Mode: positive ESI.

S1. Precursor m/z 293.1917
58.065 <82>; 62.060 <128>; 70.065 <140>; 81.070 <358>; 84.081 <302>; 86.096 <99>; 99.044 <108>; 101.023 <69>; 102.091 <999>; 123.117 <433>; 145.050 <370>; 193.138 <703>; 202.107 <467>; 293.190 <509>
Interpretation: Low-mass fragments fit 123.117 C9H15+, 86.096 C5H12N+, 84.081 C5H10N+, 81.070 C6H9+, 70.065 C4H8N+, 62.060 C2H8NO+, 58.065 C3H8N+. Possible markers: 84.081 (lysine or pipecolate immonium). No confident formula. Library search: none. RT = 209 s

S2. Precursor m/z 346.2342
69.070 <47> "C5H9+"; 70.065 <215> "C4H8N+"; 72.081 <105> "C4H10N+"; 84.081 <28>; 86.096 <999> "C5H12N+"; 120.065 <21>; 120.081 <38>; 169.133 <30>; 197.128 <20>; 199.180 <271> "C11H23N2O+"; 215.138 <32>; 227.175 <187> "C12H23N2O2+"; 233.149 <34>; 328.223 <40>
Interpretation: [M+H]+ of C16H31N3O5; a weak lead is Leu-Leu-Thr, CC(C)CC(N)C(=O)NC(CC(C)C)C(=O)NC(C(=O)O)C(C)O or something close to it. Class: Polypeptides. (p = 0.50). RT = 210 s

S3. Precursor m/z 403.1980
70.065 <999> "C4H8N+"; 72.081 <426> "C4H10N+"; 84.044 <79> "C4H6NO+"; 84.081 <84> "C5H10N+"; 86.096 <580> "C5H12N+"; 125.071 <245> "C6H9N2O+"; 129.102 <166> "C6H13N2O+"; 132.081 <76> "C9H10N+"; 159.092 <302> "C10H11N2+"; 229.154 <85> "C11H21N2O3+"; 247.129 <78> "C10H19N2O5+"; 256.145 <153> "C15H18N3O+"; 284.139 <231> "C16H18N3O2+"; 403.195 <119> "C20H27N4O5+ (precursor)"
Interpretation: [M+H]+ of C20H26N4O5; probably CC(O)C(NC(=O)C(Cc1c[nH]c2ccccc12)NC(=O)C1CCCN1)C(=O)O or a near isomer. Class: Carboxylic acids and derivatives. (p = 0.73). RT = 212 s.
Chance of each structure for C20H26N4O5 [M+H]+: CC(O)C(NC(=O)C(Cc1c[nH]c2ccccc12)NC(=O)C1CCCN1)C(=O)O 0.73 | other 0.27

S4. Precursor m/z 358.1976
70.065 <999> "C4H8N+"; 84.044 <84> "C4H6NO+"; 84.081 <23>; 86.096 <179> "C5H12N+"; 102.055 <51> "C4H8NO2+"; 116.071 <219> "C5H10NO2+"; 132.102 <39>; 197.128 <59> "C10H17N2O2+"; 199.107 <115> "C9H15N2O3+"; 215.139 <51> "C10H19N2O3+"; 227.102 <177> "C10H15N2O4+"; 243.133 <83> "C11H19N2O4+"; 358.196 <128> "C16H28N3O6+ (precursor)"
Interpretation: [M+H]+ of C16H27N3O6; a weak lead is Ile-Glu-Pro, CCC(C)C(N)C(=O)NC(CCC(=O)O)C(=O)N1CCCC1C(=O)O or something close to it. Class: Carboxylic acids and derivatives. (p = 0.51). RT = 213 s.
Chance of each structure for C16H27N3O6 [M+H]+: Glu-Leu-Pro, CC(C)CC(NC(=O)C(N)CCC(=O)O)C(=O)N1CCCC1C(=O)O 0.09 | Ile-Glu-Pro, CCC(C)C(N)C(=O)NC(CCC(=O)O)C(=O)N1CCCC1C(=O)O 0.05 | Leu-Glu-Pro, CC(C)CC(N)C(=O)NC(CCC(=O)O)C(=O)N1CCCC1C(=O)O 0.04 | Glu-Ile-Pro, CCC(C)C(NC(=O)C(N)CCC(=O)O)C(=O)N1CCCC1C(=O)O 0.03 | other 0.79

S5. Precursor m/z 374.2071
56.050 <130> "C3H6N+"; 61.011 <85>; 70.065 <90> "C4H8N+"; 84.081 <999> "C5H10N+"; 85.084 <103>; 86.096 <842> "C5H12N+"; 104.053 <207>; 129.102 <572> "C6H13N2O+"; 130.106 <95>; 146.063 <132>; 174.058 <80>; 199.180 <154> "C11H23N2O+"; 227.175 <130> "C12H23N2O2+"; 374.206 <58> "C20H28N3O4+ (precursor)"
Interpretation: Best ion formula, uncertain: C20H28N3O4+. Another ion of the same compound would help confirm this. (p = 0.58). RT = 215 s

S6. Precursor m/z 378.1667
70.065 <999> "C4H8N+"; 72.081 <27>; 84.081 <25>; 86.096 <107> "C5H12N+"; 116.070 <36>; 120.081 <57> "C8H10N+"; 185.092 <74> "C8H13N2O3+"; 213.087 <135> "C9H13N2O4+"; 281.113 <40> "C13H17N2O5+ (C5H7NO lost)"; 378.166 <85> "C18H24N3O6+ (precursor)"
Interpretation: [M+H]+ of C18H23N3O6; probably Pro-Asp-Phe, O=C(O)CC(NC(=O)C1CCCN1)C(=O)NC(Cc1ccccc1)C(=O)O or a near isomer. (p = 0.76). RT = 215 s.
Chance of each structure for C18H23N3O6 [M+H]+: Pro-Asp-Phe, O=C(O)CC(NC(=O)C1CCCN1)C(=O)NC(Cc1ccccc1)C(=O)O 0.76 | other 0.24

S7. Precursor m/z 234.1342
72.044 <136> "C3H6NO+"; 85.065 <62> "C5H9O+"; 87.044 <49> "C4H7O2+"; 88.039 <108> "C3H6NO2+"; 95.049 <46> "C6H7O+"; 98.024 <55> "C4H4NO2+"; 104.071 <999> "C4H10NO2+"; 124.076 <63> "C7H10NO+"; 130.050 <64> "C5H8NO3+"; 142.086 <52> "C7H12NO2+ (C3H8O3 lost)"; 184.097 <55> "C9H14NO3+ (CH6O2 lost)"; 202.107 <123> "C9H16NO4+ (CH4O lost)"; 216.123 <79> "C10H18NO4+ (H2O lost)"; 234.133 <202> "C10H20NO5+ (precursor)"
Interpretation: Tentatively Methyl pantothenate, COC(=O)CCNC(=O)C(O)C(C)(C)CO (C10H19NO5, [M+H]+). Class: Carboxylic acids and derivatives. (p = 0.65). RT = 215 s.
Chance of each structure for C10H19NO5 [M+H]+: Methyl pantothenate, COC(=O)CCNC(=O)C(O)C(C)(C)CO 0.65 | other 0.35

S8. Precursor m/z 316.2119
70.065 <249> "C4H8N+"; 72.081 <811> "C4H10N+"; 81.070 <149> "C6H9+"; 84.081 <125> "C5H10N+"; 86.096 <429> "C5H12N+"; 102.091 <999> "C5H12NO+"; 115.039 <60> "C5H7O3+"; 116.071 <315> "C5H10NO2+"; 123.117 <200> "C9H15+"; 171.149 <263>; 173.128 <132>; 199.144 <200>; 199.180 <69>; 316.212 <539> "C16H30NO5+ (precursor)"
Interpretation: C16H30NO5+; most likely C16H29NO5 as [M+H]+. No structure assigned. (p = 0.89). RT = 215 s.
Chance of each structure for C16H29NO5 [M+H]+: COC(=O)CCC(=O)OCCN1C(C)(C)CC(O)CC1(C)C 0.10 | CC1(C)CC(OC(=O)CCCC(=O)O)CC(C)(C)N1CCO (in silico) 0.04 | COC(=O)CCC(=O)OC1CC(C)(C)N(CCO)C(C)(C)C1 (in silico) 0.04 | other 0.82

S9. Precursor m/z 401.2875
60.056 <122>; 70.065 <999> "C4H8N+"; 71.049 <68> "C4H7O+"; 86.096 <274> "C5H12N+"; 112.087 <267> "C5H10N3+"; 116.071 <58> "C5H10NO2+"; 140.082 <49> "C6H10N3O+"; 157.108 <69> "C6H13N4O+"; 183.149 <84> "C10H19N2O+"; 225.171 <189> "C11H21N4O+"; 271.176 <76> "C12H23N4O3+"; 288.203 <108> "C12H26N5O3+"; 384.260 <44> "C18H34N5O4+ (NH3 lost)"; 401.286 <982> "C18H37N6O4+ (precursor)"
Interpretation: [M+H]+ of C18H36N6O4; a weak lead is Arg-Ile-Ile, CCC(C)C(NC(=O)C(NC(=O)C(N)CCCN=C(N)N)C(C)CC)C(=O)O or something close to it. Class: Polypeptides. (p = 0.52). RT = 216 s.
Chance of each structure for C18H36N6O4 [M+H]+: Arg-Ile-Ile, CCC(C)C(NC(=O)C(NC(=O)C(N)CCCN=C(N)N)C(C)CC)C(=O)O 0.11 | Arg-Leu-Leu, CC(C)CC(NC(=O)C(CC(C)C)NC(=O)C(N)CCCN=C(N)N)C(=O)O 0.05 | Arg-Leu-Ile, CCC(C)C(NC(=O)C(CC(C)C)NC(=O)C(N)CCCN=C(N)N)C(=O)O 0.04 | other 0.80

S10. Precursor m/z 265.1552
55.054 <114> "C4H7+"; 70.065 <41> "C4H8N+"; 72.081 <999> "C4H10N+"; 86.096 <68> "C5H12N+"; 120.081 <222> "C8H10N+"; 166.086 <112> "C9H12NO2+ (C5H9NO lost)"; 265.154 <53> "C14H21N2O3+ (precursor)"
Interpretation: [M+H]+ of C14H20N2O3; probably Valylphenylalanine, CC(C)C(N)C(=O)NC(Cc1ccccc1)C(=O)O or a near isomer. Class: Carboxylic acids and derivatives. (p = 0.77). RT = 217 s.
Chance of each structure for C14H20N2O3 [M+H]+: Valylphenylalanine, CC(C)C(N)C(=O)NC(Cc1ccccc1)C(=O)O 0.77 | other 0.23

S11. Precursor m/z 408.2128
69.070 <90> "C5H9+"; 70.065 <224> "C4H8N+"; 72.081 <107> "C4H10N+"; 84.044 <55> "C4H6NO+"; 84.081 <226> "C5H10N+"; 86.096 <999> "C5H12N+"; 120.081 <994> "C8H10N+"; 129.102 <133> "C6H13N2O+"; 130.050 <56> "C5H8NO3+"; 136.076 <67> "C8H10NO+"; 148.060 <86> "C5H10NO4+"; 233.165 <329> "C14H21N2O+"; 261.159 <190> "C15H21N2O2+"; 295.128 <158> "C14H19N2O5+"
Interpretation: C20H30N3O6+; most likely C20H29N3O6 as [M+H]+. No structure assigned. Class: Polypeptides. (p = 0.97). RT = 220 s.
Chance of each structure for C20H29N3O6 [M+H]+: Leu-Phe-Glu, CC(C)CC(N)C(=O)NC(Cc1ccccc1)C(=O)NC(CCC(=O)O)C(=O)O 0.28 | Ile-Phe-Glu, CCC(C)C(N)C(=O)NC(Cc1ccccc1)C(=O)NC(CCC(=O)O)C(=O)O 0.17 | other 0.55

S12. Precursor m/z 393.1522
70.065 <999> "C4H8N+"; 71.068 <99>; 72.081 <87> "C4H10N+"; 84.044 <86> "C4H6NO+"; 84.081 <106> "C5H10N+"; 86.096 <298> "C5H12N+"; 120.081 <137> "C8H10N+"; 183.149 <95>; 216.088 <922> "C10H10N5O+"; 227.102 <83> "C10H15N2O4+"; 230.104 <80> "C11H12N5O+"; 240.088 <477> "C12H10N5O+"; 300.109 <474> "C14H14N5O3+ (C2H7NO3 lost)"; 393.149 <314> "C16H21N6O6+ (precursor)"
Interpretation: Tentatively COC(=O)NC(C(=O)OC)C(O)Cc1c(C)nc2n(C)c3nc[nH]c3c(=O)n12 (C16H20N6O6, [M+H]+). Class: Carboxylic acids and derivatives. (p = 0.65). RT = 220 s.
Chance of each structure for C16H20N6O6 [M+H]+: COC(=O)NC(C(=O)OC)C(O)Cc1c(C)nc2n(C)c3nc[nH]c3c(=O)n12 0.65 | other 0.35

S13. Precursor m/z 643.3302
70.065 <999> "C4H8N+"; 72.081 <104> "C4H10N+"; 84.044 <105> "C4H6NO+"; 84.081 <208> "C5H10N+"; 86.096 <334> "C5H12N+"; 102.055 <76> "C4H8NO2+"; 126.091 <42> "C7H12NO+"; 127.087 <100> "C6H11N2O+"; 129.102 <106> "C6H13N2O+"; 155.082 <75> "C7H11N2O2+"; 183.149 <221> "C10H19N2O+"; 339.239 <42>; 344.181 <47> "C15H26N3O6+"; 487.240 <45> "C21H35N4O9+"
Interpretation: C28H47N6O11+; most likely C28H46N6O11 as [M+H]+. No structure assigned. Class: Polypeptides. This scan alone may not settle the call. (p = 0.86). RT = 222 s

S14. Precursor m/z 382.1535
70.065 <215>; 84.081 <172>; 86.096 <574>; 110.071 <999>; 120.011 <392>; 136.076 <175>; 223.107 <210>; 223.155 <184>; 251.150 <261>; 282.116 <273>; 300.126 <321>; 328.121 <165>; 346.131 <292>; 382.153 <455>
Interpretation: Precursor loses 2 H2O to 346.131, 3 H2O to 328.121. Low-mass fragments fit 136.076 C8H10NO+, 110.071 C5H8N3+, 86.096 C5H12N+, 84.081 C5H10N+, 70.065 C4H8N+. Possible markers: 136.076 (tyrosine immonium), 110.071 (histidine immonium), 86.096 (leucine or isoleucine immonium). No confident formula. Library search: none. RT = 223 s

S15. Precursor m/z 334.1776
70.065 <999> "C4H8N+"; 72.081 <172> "C4H10N+"; 86.096 <348> "C5H12N+"; 120.081 <84> "C8H10N+"; 129.102 <126> "C6H13N2O+"; 141.102 <146> "C7H13N2O+"; 146.060 <121> "C9H8NO+"; 157.133 <175> "C8H17N2O+"; 169.097 <172> "C8H13N2O2+"; 173.129 <82> "C8H17N2O2+"; 174.132 <90>; 188.071 <226> "C11H10NO2+"; 263.139 <278> "C14H19N2O3+ (C3H5NO lost)"; 334.176 <99> "C17H24N3O4+ (precursor)"
Interpretation: C17H24N3O4+; most likely C17H23N3O4 as [M+H]+. No structure assigned. (p = 0.72). RT = 224 s

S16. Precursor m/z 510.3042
70.065 <98> "C4H8N+"; 83.060 <95> "C4H7N2+"; 84.044 <53> "C4H6NO+"; 84.081 <90> "C5H10N+"; 86.096 <232> "C5H12N+"; 93.045 <50> "C5H5N2+"; 95.060 <59> "C5H7N2+"; 110.071 <999> "C5H8N3+"; 178.134 <241> "C10H16N3+"; 223.155 <227> "C11H19N4O+"; 242.150 <74> "C11H20N3O3+"; 251.150 <330> "C12H19N4O2+"; 361.198 <57> "C17H25N6O3+"; 510.303 <315> "C23H40N7O6+ (precursor)"
Interpretation: C23H40N7O6+; most likely C23H39N7O6 as [M+H]+. No structure assigned. (p = 0.75). RT = 226 s

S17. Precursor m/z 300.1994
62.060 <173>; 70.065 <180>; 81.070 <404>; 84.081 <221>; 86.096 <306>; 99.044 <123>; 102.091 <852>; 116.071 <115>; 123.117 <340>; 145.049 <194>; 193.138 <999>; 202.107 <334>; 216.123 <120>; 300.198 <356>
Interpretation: Low-mass fragments fit 123.117 C9H15+, 116.071 C5H10NO2+, 102.091 C5H12NO+, 99.044 C5H7O2+, 86.096 C5H12N+, 84.081 C5H10N+, 81.070 C6H9+, 70.065 C4H8N+, 62.060 C2H8NO+. Possible markers: 86.096 (leucine or isoleucine immonium), 84.081 (lysine or pipecolate immonium), 70.065 (proline immonium). No confident formula. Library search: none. RT = 229 s

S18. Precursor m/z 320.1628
70.065 <898> "C4H8N+"; 72.081 <999> "C4H10N+"; 84.081 <206> "C5H10N+"; 86.096 <736> "C5H12N+"; 110.071 <121> "C5H8N3+"; 113.071 <156> "C5H9N2O+"; 116.071 <613> "C5H10NO2+"; 120.081 <464> "C8H10N+"; 129.102 <135> "C6H13N2O+"; 143.118 <797> "C7H15N2O+"; 150.058 <117> "C5H12NO2S+"; 171.112 <199> "C8H15N2O2+"; 177.102 <164> "C10H13N2O+"; 244.165 <368> "C11H22N3O3+ (C2H4OS lost)"
Interpretation: Best ion formula, uncertain: C13H26N3O4S+. (p = 0.76). RT = 229 s.
Chance of each structure for C13H25N3O4S [M+H]+: Gly-Met-Ile, CCC(C)C(NC(=O)C(CCSC)NC(=O)CN)C(=O)O 0.12 | other 0.88

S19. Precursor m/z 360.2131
55.054 <49> "C4H7+"; 70.065 <999> "C4H8N+"; 72.081 <616> "C4H10N+"; 84.044 <110> "C4H6NO+"; 86.096 <306> "C5H12N+"; 102.055 <103> "C4H8NO2+"; 116.071 <129> "C5H10NO2+"; 120.081 <191> "C8H10N+"; 132.102 <85> "C6H14NO2+"; 201.123 <161> "C9H17N2O3+"; 217.134 <209> "C13H17N2O+"; 229.118 <213> "C10H17N2O4+"; 243.134 <86> "C11H19N2O4+"; 245.129 <148> "C14H17N2O2+"
Interpretation: [M+H]+ of C16H29N3O6; a weak lead is Val-Glu-Ile, CCC(C)C(NC(=O)C(CCC(=O)O)NC(=O)C(N)C(C)C)C(=O)O or something close to it. (p = 0.51). RT = 232 s.
Chance of each structure for C16H29N3O6 [M+H]+: Val-Glu-Ile, CCC(C)C(NC(=O)C(CCC(=O)O)NC(=O)C(N)C(C)C)C(=O)O 0.07 | Val-Glu-Leu, CC(C)CC(NC(=O)C(CCC(=O)O)NC(=O)C(N)C(C)C)C(=O)O 0.06 | other 0.87

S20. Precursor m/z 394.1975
55.054 <70> "C4H7+"; 70.065 <46> "C4H8N+"; 72.081 <999> "C4H10N+"; 84.044 <167> "C4H6NO+"; 84.081 <38>; 86.096 <97> "C5H12N+"; 102.055 <178> "C4H8NO2+"; 120.081 <308> "C8H10N+"; 129.102 <34>; 166.086 <176> "C9H12NO2+"; 201.123 <305> "C9H17N2O3+"; 229.118 <420> "C10H17N2O4+"; 231.112 <48> "C13H15N2O2+"; 277.118 <86> "C14H17N2O4+"
Interpretation: [M+H]+ of C19H27N3O6; probably Val-Glu-Phe, CC(C)C(N)C(=O)NC(CCC(=O)O)C(=O)NC(Cc1ccccc1)C(=O)O or a near isomer. Class: Carboxylic acids and derivatives. (p = 0.71). RT = 233 s.
Chance of each structure for C19H27N3O6 [M+H]+: Val-Glu-Phe, CC(C)C(N)C(=O)NC(CCC(=O)O)C(=O)NC(Cc1ccccc1)C(=O)O 0.71 | other 0.29

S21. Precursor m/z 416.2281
70.065 <214> "C4H8N+"; 72.081 <192> "C4H10N+"; 81.070 <382> "C6H9+"; 84.081 <412> "C5H10N+"; 86.096 <267> "C5H12N+"; 99.044 <369> "C5H7O2+"; 102.091 <217> "C5H12NO+"; 115.039 <209> "C5H7O3+"; 123.117 <441> "C9H15+"; 145.049 <260> "C6H9O4+"; 159.065 <364> "C7H11O4+"; 202.107 <495> "C9H16NO4+"; 216.123 <800> "C10H18NO4+"; 416.227 <999> "C21H30N5O4+ (precursor)"
Interpretation: C21H30N5O4+; most likely C21H29N5O4 as [M+H]+. No structure assigned. This scan alone may not settle the call. (p = 0.75). RT = 234 s

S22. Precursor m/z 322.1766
55.054 <56> "C4H7+"; 70.065 <74> "C4H8N+"; 72.081 <999> "C4H10N+"; 84.081 <36>; 86.096 <115> "C5H12N+"; 120.081 <639> "C8H10N+"; 129.102 <998> "C6H13N2O+"; 143.118 <21>; 157.097 <293> "C7H13N2O2+"; 166.086 <412> "C9H12NO2+"; 215.151 <23>; 223.109 <22>; 322.178 <26> "C16H24N3O4+ (precursor)"
Interpretation: [M+H]+ of C16H23N3O4; a weak lead is Val-Gly-Phe, CC(C)C(N)C(=O)NCC(=O)NC(Cc1ccccc1)C(=O)O or something close to it. Class: Polypeptides. (p = 0.68). RT = 235 s.
Chance of each structure for C16H23N3O4 [M+H]+: Val-Gly-Phe, CC(C)C(N)C(=O)NCC(=O)NC(Cc1ccccc1)C(=O)O 0.68 | other 0.32

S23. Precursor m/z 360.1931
70.065 <999> "C4H8N+"; 72.081 <320> "C4H10N+"; 84.044 <53> "C4H6NO+"; 86.096 <187> "C5H12N+"; 102.055 <41> "C4H8NO2+"; 116.071 <163> "C5H10NO2+"; 120.081 <153> "C8H10N+"; 201.123 <75> "C9H17N2O3+"; 217.133 <165> "C13H17N2O+"; 229.119 <104> "C10H17N2O4+"; 229.154 <76> "C11H21N2O3+"; 245.129 <145> "C14H17N2O2+"; 263.139 <40> "C14H19N2O3+ (C5H7NO lost)"; 360.194 <60> "C19H26N3O4+ (precursor)"
Interpretation: C19H26N3O4+; most likely C19H25N3O4 as [M+H]+. No structure assigned. (p = 0.87). RT = 235 s.
Chance of each structure for C19H25N3O4 [M+H]+: Pro-Phe-Pro, O=C(NC(Cc1ccccc1)C(=O)N1CCCC1C(=O)O)C1CCCN1 0.49 | Phe-Pro-Pro, NC(Cc1ccccc1)C(=O)N1CCCC1C(=O)N1CCCC1C(=O)O 0.06 | other 0.45

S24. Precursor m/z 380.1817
70.065 <32>; 72.081 <281> "C4H10N+"; 86.096 <44> "C5H12N+"; 88.039 <30>; 103.054 <51> "C8H7+"; 118.086 <51> "C5H12NO2+"; 120.081 <999> "C8H10N+"; 127.087 <31>; 187.108 <107> "C8H15N2O3+"; 215.102 <47> "C9H15N2O4+"; 217.097 <65> "C12H13N2O2+"; 233.113 <79> "C9H17N2O5+"; 235.107 <102> "C12H15N2O3+"; 263.102 <197> "C13H15N2O4+"
Interpretation: [M+H]+ of C18H25N3O6; a weak lead is Phe-Asp-Val, CC(C)C(NC(=O)C(CC(=O)O)NC(=O)C(N)Cc1ccccc1)C(=O)O or something close to it. Class: Carboxylic acids and derivatives. (p = 0.70). RT = 235 s.
Chance of each structure for C18H25N3O6 [M+H]+: Phe-Asp-Val, CC(C)C(NC(=O)C(CC(=O)O)NC(=O)C(N)Cc1ccccc1)C(=O)O 0.70 | other 0.30

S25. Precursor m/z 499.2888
70.065 <378> "C4H8N+"; 72.081 <999> "C4H10N+"; 84.081 <102> "C5H10N+"; 86.096 <492> "C5H12N+"; 102.091 <100> "C5H12NO+"; 115.050 <144> "C4H7N2O2+"; 116.071 <202> "C5H10NO2+"; 129.102 <351> "C6H13N2O+"; 172.071 <160> "C6H10N3O3+"; 229.154 <149> "C11H21N2O3+"; 243.145 <222> "C10H19N4O3+"; 271.140 <428> "C11H19N4O4+"; 356.229 <255> "C16H30N5O4+"; 384.223 <359> "C17H30N5O5+"
Interpretation: Best ion formula, uncertain: C22H39N6O7+. (p = 0.66). RT = 236 s

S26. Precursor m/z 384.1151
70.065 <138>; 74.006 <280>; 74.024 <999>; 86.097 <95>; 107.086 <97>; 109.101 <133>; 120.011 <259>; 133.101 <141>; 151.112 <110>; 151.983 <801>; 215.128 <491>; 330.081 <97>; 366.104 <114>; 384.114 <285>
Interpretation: Precursor loses H2O to 366.104. Tentative formulas, best first: C14H26NO7S2+ (score 0.51, explains 97%). Top candidate: [M+H]+ of C14H25NO7S2. Assuming C14H26NO7S2+: fragments: 366.104 C14H24NO6S2+, 330.081 C14H20NO4S2+, 215.128 C11H19O4+, 151.112 C10H15O+, 133.101 C10H13+, 120.011 C3H6NO2S+, 109.101 C8H13+, 107.086 C8H11+, 86.097 C5H12N+, 74.024 C2H4NO2+, 74.006 C2H4NS+, 70.065 C4H8N+. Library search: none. RT = 238 s

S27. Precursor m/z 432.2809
70.065 <48>; 72.081 <30>; 86.096 <90>; 87.044 <56> "C4H7O2+"; 89.060 <999> "C4H9O2+ (*CCOCCO)"; 131.071 <21>; 133.086 <551> "C6H13O3+ (*CCOCCOCCO)"; 177.112 <209> "C8H17O4+ (*CCOCCOCCOCCO)"; 221.138 <43> "C10H21O5+ (*CCOCCOCCOCCOCCO)"; 327.202 <25>; 371.227 <26>; 415.253 <324> "C18H39O10+ (NH3 lost)"
Interpretation: [M+NH4]+ of C18H38O10, probably Nonaethylene glycol, OCCOCCOCCOCCOCCOCCOCCOCCOCCO. Class: Organooxygen compounds. (p = 0.87). RT = 239 s.
Chance of each structure for C18H38O10 [M+NH4]+: Nonaethylene glycol, OCCOCCOCCOCCOCCOCCOCCOCCOCCO 0.87 | other 0.13

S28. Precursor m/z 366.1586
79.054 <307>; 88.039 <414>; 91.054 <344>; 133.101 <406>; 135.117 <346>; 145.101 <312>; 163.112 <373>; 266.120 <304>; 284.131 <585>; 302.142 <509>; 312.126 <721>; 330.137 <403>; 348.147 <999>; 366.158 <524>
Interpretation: Precursor loses H2O to 348.147, 2 H2O to 330.137, CH2O2 + H2O to 302.142. Tentative formulas, best first: C15H28NO7S+ (score 0.62, explains 100%). Top candidate: [M+H]+ of C15H27NO7S. Assuming C15H28NO7S+: fragments: 348.147 C15H26NO6S+, 330.137 C15H24NO5S+, 312.126 C15H22NO4S+, 302.142 C14H24NO4S+, 284.131 C14H22NO3S+, 266.120 C14H20NO2S+, 163.112 C11H15O+, 145.101 C11H13+, 135.117 C10H15+, 133.101 C10H13+, 91.054 C7H7+, 88.039 C3H6NO2+, 79.054 C6H7+. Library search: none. RT = 239 s

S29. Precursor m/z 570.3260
70.065 <585>; 72.081 <999>; 84.044 <247>; 84.081 <324>; 86.096 <783>; 116.071 <224>; 129.102 <411>; 168.077 <204>; 169.061 <255>; 186.087 <167>; 225.098 <219> "C8H17O7+"; 296.171 <164> "C12H26NO7+"; 342.176 <263> "C13H28NO9+"; 455.260 <437>
Interpretation: Best ion formula, uncertain: C29H48NO10+. The call may need more than this one scan. (p = 0.69). RT = 239 s

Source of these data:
Source: Mus musculus
Instrument: Q Exactive
Study: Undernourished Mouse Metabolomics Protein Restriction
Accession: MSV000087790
